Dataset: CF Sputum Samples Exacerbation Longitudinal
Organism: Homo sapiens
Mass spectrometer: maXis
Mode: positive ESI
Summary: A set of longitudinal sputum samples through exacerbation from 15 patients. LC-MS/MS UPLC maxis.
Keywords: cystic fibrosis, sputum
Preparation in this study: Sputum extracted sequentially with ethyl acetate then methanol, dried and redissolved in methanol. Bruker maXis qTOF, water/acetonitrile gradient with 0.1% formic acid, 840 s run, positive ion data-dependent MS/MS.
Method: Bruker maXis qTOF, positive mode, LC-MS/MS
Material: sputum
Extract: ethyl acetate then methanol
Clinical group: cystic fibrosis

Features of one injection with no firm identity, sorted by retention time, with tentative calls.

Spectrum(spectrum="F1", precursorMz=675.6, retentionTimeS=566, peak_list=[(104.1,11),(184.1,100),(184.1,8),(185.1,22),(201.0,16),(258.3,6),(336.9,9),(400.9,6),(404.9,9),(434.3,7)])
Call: A weak lead: SM 32:1;O2, C37H75N2O6P, [M+H]+. A better scan would help confirm this.

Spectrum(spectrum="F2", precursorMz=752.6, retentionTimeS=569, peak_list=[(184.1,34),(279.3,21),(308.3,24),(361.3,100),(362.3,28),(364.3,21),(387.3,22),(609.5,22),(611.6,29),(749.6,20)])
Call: Main product ions: 611.6 C38H76O3P+, 184.1 C5H15NO4P+. Best ion formula, uncertain: C43H79NO7P+.

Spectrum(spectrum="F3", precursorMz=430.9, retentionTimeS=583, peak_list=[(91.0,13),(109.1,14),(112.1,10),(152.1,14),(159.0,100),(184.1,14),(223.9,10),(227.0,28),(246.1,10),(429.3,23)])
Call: Reads as inorganic or metal-containing ion. A better scan would help confirm this.

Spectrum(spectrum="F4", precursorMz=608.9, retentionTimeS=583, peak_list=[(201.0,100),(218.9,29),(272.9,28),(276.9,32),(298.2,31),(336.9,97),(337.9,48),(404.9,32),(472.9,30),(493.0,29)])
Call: Reads as inorganic or metal-containing ion.

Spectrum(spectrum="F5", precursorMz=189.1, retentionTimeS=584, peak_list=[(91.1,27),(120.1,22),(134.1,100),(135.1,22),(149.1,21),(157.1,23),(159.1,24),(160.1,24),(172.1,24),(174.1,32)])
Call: Best ion formula, uncertain: C12H17N2+. A better scan would help confirm this.

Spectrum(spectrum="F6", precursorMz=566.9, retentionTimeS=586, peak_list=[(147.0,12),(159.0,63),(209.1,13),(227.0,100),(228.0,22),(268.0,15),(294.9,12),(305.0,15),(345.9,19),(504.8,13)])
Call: Reads as inorganic or metal-containing ion.

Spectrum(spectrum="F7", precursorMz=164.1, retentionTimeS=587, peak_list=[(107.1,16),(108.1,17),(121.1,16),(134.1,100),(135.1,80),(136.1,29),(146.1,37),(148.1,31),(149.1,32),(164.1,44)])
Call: Composition C11H18N+; not identified further. A better scan would help confirm this.

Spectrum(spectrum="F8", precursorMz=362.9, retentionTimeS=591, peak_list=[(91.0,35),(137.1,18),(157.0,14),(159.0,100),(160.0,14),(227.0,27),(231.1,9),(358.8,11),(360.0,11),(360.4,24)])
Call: Reads as inorganic or metal-containing ion.

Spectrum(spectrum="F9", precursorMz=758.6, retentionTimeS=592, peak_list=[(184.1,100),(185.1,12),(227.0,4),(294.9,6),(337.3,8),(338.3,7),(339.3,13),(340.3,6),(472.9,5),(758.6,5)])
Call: Peaks explained: 337.3 C21H37O3+, 184.1 C5H15NO4P+. A weak lead: PC 34:2, C42H80NO8P, [M+H]+.

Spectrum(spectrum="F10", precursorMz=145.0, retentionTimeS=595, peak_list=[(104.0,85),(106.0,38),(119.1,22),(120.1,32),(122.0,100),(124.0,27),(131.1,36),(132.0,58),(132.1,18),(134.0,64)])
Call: Reads as inorganic or metal-containing ion.

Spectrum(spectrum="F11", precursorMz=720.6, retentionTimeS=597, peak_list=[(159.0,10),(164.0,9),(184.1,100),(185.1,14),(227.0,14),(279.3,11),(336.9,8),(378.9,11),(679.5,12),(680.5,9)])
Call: Probably PC O-32:0, C40H82NO7P, as [M+H]+. A better scan would help confirm this.

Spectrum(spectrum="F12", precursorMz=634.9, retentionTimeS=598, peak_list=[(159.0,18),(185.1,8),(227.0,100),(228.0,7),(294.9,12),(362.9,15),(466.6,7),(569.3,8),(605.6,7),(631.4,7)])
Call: Reads as inorganic or metal-containing ion.

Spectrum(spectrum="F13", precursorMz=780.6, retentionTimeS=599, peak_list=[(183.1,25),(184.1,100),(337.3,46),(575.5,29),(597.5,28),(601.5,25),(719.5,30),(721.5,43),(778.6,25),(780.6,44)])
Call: Fragment formulas: 721.5 C41H70O8P+, 337.3 C21H37O3+. Best ion formula, uncertain: C44H79NO8P+.

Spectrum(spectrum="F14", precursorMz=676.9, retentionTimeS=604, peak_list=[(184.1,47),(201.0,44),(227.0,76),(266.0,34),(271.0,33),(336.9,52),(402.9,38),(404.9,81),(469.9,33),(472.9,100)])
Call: Reads as inorganic or metal-containing ion.

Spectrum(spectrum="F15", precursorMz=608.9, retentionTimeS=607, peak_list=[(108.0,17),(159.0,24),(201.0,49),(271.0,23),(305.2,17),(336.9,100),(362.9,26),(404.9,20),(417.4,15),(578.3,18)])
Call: Reads as inorganic or metal-containing ion.

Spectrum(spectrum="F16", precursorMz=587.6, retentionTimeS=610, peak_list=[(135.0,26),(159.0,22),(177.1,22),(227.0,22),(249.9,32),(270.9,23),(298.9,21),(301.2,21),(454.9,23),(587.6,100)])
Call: Reads as inorganic or metal-containing ion.

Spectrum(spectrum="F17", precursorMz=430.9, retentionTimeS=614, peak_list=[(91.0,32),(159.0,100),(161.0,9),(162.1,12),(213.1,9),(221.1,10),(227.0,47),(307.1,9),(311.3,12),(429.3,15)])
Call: Reads as inorganic or metal-containing ion.

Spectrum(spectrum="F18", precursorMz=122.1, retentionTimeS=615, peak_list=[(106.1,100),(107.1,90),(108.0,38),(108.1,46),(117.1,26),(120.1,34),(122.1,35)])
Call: Assigned ions: 108.1 C7H10N+, 106.1 C7H8N+. [M+H]+ of C8H11N; a weak lead is N,N-Dimethylaniline, CN(C)c1ccccc1 or something close to it. Likely class: Pyridines and derivatives.
Possible structures for C8H11N [M+H]+ (probability): N,N-Dimethylaniline, CN(C)c1ccccc1, p=28%; 2,4,6-Trimethylpyridine, Cc1cc(C)nc(C)c1, p=5%; other, p=67%

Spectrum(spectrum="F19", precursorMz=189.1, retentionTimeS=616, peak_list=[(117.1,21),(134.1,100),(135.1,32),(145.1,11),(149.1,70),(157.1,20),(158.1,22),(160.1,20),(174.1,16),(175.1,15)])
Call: Composition C12H17N2+; not identified further. A better scan would help confirm this.

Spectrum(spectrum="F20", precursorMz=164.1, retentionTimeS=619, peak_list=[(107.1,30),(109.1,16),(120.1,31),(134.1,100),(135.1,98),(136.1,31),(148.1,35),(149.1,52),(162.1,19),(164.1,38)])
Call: Composition C11H18N+; not identified further. A better scan would help confirm this.

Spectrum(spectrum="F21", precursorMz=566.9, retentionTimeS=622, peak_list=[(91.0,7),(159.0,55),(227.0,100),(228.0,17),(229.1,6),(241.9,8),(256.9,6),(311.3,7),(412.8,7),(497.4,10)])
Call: Reads as inorganic or metal-containing ion.

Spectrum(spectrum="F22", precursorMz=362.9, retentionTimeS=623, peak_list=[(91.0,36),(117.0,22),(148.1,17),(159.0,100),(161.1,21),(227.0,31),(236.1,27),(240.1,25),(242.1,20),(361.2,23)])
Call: Reads as inorganic or metal-containing ion. A better scan would help confirm this.

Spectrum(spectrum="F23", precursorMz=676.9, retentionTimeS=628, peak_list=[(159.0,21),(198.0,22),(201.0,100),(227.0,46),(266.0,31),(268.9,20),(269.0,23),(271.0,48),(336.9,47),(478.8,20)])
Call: Reads as inorganic or metal-containing ion.

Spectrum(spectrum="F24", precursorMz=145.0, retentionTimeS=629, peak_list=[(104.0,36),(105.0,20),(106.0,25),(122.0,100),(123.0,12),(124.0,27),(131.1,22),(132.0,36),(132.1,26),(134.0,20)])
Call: Reads as inorganic or metal-containing ion.

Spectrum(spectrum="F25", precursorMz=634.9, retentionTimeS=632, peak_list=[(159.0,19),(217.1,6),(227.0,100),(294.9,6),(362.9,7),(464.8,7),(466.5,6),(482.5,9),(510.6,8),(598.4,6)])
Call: Reads as inorganic or metal-containing ion.

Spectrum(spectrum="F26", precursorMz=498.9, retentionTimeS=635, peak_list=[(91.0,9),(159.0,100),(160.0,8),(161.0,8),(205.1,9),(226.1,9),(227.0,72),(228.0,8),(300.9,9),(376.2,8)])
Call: Reads as inorganic or metal-containing ion.

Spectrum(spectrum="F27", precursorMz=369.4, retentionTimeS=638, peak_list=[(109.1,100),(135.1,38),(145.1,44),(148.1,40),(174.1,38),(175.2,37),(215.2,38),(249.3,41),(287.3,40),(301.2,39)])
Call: Best ion formula, uncertain: C27H45+. A better scan would help confirm this.

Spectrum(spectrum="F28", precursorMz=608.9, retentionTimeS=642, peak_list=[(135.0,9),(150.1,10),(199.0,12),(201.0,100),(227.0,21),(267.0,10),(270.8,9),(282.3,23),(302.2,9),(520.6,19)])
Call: Reads as inorganic or metal-containing ion.

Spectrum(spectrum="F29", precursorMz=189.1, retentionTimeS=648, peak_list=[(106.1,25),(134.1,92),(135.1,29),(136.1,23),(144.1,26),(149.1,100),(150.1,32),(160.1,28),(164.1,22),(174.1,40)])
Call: Composition C12H17N2+; not identified further. A better scan would help confirm this.

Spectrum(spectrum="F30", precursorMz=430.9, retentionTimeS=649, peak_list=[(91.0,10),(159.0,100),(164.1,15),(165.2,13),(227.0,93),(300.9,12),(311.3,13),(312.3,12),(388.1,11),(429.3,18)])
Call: Reads as inorganic or metal-containing ion. A better scan would help confirm this.

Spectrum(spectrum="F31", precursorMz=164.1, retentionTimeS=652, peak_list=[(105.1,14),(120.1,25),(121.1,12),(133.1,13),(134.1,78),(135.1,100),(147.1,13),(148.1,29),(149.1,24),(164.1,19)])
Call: Ion C11H18N+, likely [M+H]+ of C11H17N; structure open.

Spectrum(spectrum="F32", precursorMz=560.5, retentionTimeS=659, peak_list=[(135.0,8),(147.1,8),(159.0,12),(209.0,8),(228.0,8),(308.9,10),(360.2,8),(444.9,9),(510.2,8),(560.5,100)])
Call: Composition C34H67NNaO3+; not identified further. This ion alone may not settle the call.

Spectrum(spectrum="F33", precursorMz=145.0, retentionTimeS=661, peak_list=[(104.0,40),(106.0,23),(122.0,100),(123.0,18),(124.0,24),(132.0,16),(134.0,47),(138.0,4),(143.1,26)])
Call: Best ion formula, uncertain: C5H2N2NaS+. The call may need more than this one scan.

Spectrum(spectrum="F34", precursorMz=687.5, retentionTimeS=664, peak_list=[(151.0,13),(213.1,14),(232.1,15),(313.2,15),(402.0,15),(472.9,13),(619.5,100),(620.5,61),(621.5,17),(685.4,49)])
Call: Reads as inorganic or metal-containing ion.
